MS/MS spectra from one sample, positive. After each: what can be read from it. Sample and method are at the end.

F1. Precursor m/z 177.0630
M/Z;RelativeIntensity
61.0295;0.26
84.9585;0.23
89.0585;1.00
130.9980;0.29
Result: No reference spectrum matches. No confident formula. Low-mass fragments fit 61.0295 C2H5O2+. Eluted at 0.2 min.

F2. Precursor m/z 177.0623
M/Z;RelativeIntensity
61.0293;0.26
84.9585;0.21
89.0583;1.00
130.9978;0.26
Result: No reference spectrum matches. Tentative formulas, best first: C4H9N4O4+, score 0.21. Eluted at 0.2 min.

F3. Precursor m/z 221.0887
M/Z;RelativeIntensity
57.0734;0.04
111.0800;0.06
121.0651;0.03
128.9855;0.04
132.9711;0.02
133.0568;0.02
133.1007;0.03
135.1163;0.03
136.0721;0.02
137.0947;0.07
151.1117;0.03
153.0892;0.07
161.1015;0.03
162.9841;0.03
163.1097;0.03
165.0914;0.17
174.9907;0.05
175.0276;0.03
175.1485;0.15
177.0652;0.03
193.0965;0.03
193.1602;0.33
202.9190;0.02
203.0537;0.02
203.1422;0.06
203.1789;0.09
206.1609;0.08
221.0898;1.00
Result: Tentative composition C9H14N2NaO3+. Another ion of the same compound would help confirm this. Eluted at 1.0 min.

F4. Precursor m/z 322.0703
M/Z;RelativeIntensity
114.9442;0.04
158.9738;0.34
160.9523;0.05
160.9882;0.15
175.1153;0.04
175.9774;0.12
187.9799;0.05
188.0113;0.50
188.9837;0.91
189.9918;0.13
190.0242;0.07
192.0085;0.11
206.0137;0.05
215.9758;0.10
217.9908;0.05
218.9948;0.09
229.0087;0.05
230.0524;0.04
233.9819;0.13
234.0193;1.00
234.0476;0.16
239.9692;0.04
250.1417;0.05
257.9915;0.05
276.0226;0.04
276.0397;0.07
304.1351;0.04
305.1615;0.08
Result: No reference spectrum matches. Tentative formulas, best first: C10H16N3O7S+, score 0.14. Eluted at 1.1 min.

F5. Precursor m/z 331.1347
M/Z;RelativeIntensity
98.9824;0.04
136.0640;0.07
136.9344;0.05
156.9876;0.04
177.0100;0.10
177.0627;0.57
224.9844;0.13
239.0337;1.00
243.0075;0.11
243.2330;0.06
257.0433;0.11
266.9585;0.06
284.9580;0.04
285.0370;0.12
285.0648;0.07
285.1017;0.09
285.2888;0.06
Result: Tentative composition C14H20N4NaO4+. Another ion of the same compound would help confirm this. Much of the strong signal is not assigned to this ion. Eluted at 1.1 min.

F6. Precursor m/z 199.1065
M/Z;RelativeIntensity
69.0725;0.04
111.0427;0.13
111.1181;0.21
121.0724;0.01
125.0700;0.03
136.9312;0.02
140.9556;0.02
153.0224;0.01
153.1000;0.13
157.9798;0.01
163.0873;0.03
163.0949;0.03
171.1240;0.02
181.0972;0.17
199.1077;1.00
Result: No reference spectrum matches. No confident formula. Precursor loses H2O to 181.0972, 2 H2O to 163.0873. Eluted at 1.1 min.

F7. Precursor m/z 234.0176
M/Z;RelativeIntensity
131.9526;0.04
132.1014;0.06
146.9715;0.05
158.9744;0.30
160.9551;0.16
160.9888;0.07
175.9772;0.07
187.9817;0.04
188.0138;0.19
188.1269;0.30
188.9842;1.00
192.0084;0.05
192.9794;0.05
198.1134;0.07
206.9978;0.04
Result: Likely inorganic or metal-containing ion. (p = 0.80). Eluted at 1.2 min.

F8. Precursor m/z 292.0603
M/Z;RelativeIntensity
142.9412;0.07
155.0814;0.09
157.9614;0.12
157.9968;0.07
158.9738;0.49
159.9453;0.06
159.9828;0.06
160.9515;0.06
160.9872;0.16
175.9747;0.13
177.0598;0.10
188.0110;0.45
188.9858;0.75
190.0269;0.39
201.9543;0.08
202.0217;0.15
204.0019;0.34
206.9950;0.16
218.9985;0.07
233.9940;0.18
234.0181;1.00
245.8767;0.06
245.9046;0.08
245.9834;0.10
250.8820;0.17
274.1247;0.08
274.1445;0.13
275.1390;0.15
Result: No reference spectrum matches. Tentative formulas, best first: C9H14N3O6S+, score 0.09. Eluted at 1.3 min.

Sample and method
MS platform: TripleTOF 5600
Preparation in this study: Cell-free supernatant lyophilized, extracted with cold acetone, resuspended in water:acetonitrile 95:5. Phenyl-Hexyl nanoLC, TripleTOF 5600+ ESI positive, data-dependent acquisition.
Run details: run type: pooled QC; method: TripleTOF 5600+ positive, Phenyl-Hexyl nanoLC
Data set: Untargeted Metabolomics of cell-free extracts from Aspergillus sydowii grown under low- and high-salt conditions
